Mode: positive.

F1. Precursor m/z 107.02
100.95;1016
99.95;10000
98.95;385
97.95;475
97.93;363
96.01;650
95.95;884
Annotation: Likely inorganic or metal-containing ion. RT = 56 s

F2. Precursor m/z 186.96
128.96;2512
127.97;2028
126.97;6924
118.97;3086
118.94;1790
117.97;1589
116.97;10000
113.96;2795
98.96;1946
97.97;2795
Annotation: Likely inorganic or metal-containing ion. RT = 125 s

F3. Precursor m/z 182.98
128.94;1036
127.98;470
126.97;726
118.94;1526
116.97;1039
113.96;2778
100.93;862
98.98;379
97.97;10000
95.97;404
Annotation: Likely inorganic or metal-containing ion. RT = 253 s

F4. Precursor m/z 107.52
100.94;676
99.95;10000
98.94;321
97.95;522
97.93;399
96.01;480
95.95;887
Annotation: Likely inorganic or metal-containing ion. RT = 208 s

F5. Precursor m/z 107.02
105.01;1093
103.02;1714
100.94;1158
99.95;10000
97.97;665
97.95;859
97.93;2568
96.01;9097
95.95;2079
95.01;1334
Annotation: Likely inorganic or metal-containing ion. RT = 145 s

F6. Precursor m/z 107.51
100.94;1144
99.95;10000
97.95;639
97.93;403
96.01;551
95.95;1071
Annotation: Likely inorganic or metal-containing ion. RT = 233 s

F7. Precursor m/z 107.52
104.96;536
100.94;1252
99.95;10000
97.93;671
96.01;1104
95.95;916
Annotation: Likely inorganic or metal-containing ion. RT = 314 s

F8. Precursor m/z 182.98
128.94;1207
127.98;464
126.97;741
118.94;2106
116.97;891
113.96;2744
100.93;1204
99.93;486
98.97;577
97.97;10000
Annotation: Likely inorganic or metal-containing ion. RT = 234 s

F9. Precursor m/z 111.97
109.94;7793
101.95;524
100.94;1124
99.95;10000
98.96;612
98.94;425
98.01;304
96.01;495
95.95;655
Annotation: Likely inorganic or metal-containing ion. RT = 174 s

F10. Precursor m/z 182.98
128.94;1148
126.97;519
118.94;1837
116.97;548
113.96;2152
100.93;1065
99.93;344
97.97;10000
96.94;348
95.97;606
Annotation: Likely inorganic or metal-containing ion. RT = 182 s

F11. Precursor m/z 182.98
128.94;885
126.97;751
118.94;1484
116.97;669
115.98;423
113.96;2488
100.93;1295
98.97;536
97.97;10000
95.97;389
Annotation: Likely inorganic or metal-containing ion. RT = 127 s

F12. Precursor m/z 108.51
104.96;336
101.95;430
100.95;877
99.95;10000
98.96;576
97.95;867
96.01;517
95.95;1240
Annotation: Likely inorganic or metal-containing ion. RT = 195 s

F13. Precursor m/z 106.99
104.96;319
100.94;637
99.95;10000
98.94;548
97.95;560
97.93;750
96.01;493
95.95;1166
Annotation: Likely inorganic or metal-containing ion. RT = 167 s

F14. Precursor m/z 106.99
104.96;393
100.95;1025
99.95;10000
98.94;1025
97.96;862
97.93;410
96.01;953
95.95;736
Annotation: Likely inorganic or metal-containing ion. RT = 87 s

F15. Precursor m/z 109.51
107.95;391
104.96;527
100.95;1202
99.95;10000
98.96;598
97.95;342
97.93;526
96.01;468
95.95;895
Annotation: Likely inorganic or metal-containing ion. RT = 178 s

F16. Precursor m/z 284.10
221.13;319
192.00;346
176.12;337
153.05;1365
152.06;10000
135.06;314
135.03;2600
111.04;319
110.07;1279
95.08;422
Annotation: Tentatively Guanosine, Nc1nc2c(ncn2C2OC(CO)C(O)C2O)c(=O)[nH]1 or a related isomer (C10H13N5O5, [M+H]+). Class: Purine nucleosides. RT = 25 s.
Possible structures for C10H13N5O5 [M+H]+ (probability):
Guanosine, Nc1nc2c(ncn2C2OC(CO)C(O)C2O)c(=O)[nH]1: 12%
Crotonoside, Nc1nc(O)nc2c1ncn2C1OC(CO)C(O)C1O: 5%
none of these: 83%

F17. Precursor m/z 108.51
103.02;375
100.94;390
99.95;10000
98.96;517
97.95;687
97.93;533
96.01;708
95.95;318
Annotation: Likely inorganic or metal-containing ion. RT = 148 s

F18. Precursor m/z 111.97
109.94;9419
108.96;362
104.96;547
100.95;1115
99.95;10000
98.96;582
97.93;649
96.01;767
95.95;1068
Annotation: Likely inorganic or metal-containing ion. RT = 116 s

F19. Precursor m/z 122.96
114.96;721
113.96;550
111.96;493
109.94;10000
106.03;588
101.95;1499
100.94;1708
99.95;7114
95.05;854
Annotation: Likely inorganic or metal-containing ion. RT = 248 s

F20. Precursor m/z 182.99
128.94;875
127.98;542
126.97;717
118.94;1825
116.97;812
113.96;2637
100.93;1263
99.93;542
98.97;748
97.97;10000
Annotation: Likely inorganic or metal-containing ion. RT = 104 s

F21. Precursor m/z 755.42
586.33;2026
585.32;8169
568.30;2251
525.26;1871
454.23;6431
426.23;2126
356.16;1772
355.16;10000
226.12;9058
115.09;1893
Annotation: C34H59N8O11+; most likely C34H58N8O11 as [M+H]+. No structure assigned. RT = 325 s

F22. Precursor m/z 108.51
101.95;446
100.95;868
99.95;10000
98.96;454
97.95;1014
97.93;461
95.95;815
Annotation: Likely inorganic or metal-containing ion. RT = 313 s

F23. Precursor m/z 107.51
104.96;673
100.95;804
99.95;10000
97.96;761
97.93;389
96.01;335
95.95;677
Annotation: Likely inorganic or metal-containing ion. RT = 97 s

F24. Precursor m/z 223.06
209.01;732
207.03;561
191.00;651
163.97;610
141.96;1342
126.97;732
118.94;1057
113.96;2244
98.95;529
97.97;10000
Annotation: Reads as iron adduct ion (FeC10H17NO+). A better scan would help confirm this. RT = 129 s

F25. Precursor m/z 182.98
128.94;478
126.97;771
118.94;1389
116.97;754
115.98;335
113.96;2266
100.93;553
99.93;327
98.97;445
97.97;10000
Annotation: Likely inorganic or metal-containing ion. RT = 317 s

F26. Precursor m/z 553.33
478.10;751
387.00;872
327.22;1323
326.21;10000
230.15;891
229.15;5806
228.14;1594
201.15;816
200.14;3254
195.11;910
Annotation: C26H45N6O7+; most likely C26H44N6O7 as [M+H]+. No structure assigned. Class: Polypeptides. A better scan would help confirm this. RT = 305 s.
Possible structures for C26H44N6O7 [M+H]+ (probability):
CCC(C)C(NC(=O)C(N)CC(N)=O)C(=O)N1CCCC1C(=O)N1CCCC1C(=O)NC(CC(C)C)C(=O)O: 29%
CCC(C)C(NC(=O)C1CCCN1C(=O)C1CCCN1C(=O)C(NC(=O)C(N)CC(N)=O)C(C)CC)C(=O)O (in silico): 6%
none of these: 65%

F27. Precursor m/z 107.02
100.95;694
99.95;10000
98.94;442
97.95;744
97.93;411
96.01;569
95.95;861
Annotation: Likely inorganic or metal-containing ion. RT = 335 s

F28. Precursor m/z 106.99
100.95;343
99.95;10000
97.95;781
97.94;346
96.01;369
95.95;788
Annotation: Likely inorganic or metal-containing ion. RT = 95 s

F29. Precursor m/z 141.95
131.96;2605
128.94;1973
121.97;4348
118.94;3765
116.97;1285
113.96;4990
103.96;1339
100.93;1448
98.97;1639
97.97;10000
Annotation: Likely inorganic or metal-containing ion. RT = 283 s

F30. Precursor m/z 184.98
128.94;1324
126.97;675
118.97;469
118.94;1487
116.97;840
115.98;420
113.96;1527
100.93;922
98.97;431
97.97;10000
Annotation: Likely inorganic or metal-containing ion. RT = 79 s

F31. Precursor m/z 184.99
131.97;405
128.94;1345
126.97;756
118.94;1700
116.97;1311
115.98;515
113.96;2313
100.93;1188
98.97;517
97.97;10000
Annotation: Likely inorganic or metal-containing ion. RT = 112 s

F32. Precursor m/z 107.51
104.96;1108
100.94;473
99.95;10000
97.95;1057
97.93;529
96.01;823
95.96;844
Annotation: Likely inorganic or metal-containing ion. RT = 108 s

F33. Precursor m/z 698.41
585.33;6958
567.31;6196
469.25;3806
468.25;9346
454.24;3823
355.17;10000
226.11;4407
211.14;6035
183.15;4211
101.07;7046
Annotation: C32H56N7O10+; most likely C32H55N7O10 as [M+H]+. No structure assigned. Class: Carboxylic acids and derivatives. A better scan would help confirm this. RT = 307 s

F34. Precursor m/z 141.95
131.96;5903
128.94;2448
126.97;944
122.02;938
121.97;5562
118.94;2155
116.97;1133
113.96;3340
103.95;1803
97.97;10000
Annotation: Likely inorganic or metal-containing ion. RT = 343 s

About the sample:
Instrument: compact
Preparation in this study: Cultures grown on Cheese Curd Agar, extracted with acetonitrile, analysed by LC-MS/MS on a Bruker compact instrument.
Sample metadata: method: LC-MS/MS, Bruker compact; medium: Cheese Curd Agar; run type: medium control; extract: acetonitrile
Title: 20200304 WT laeA P.solitum extracts
Tags: fungi, laeA
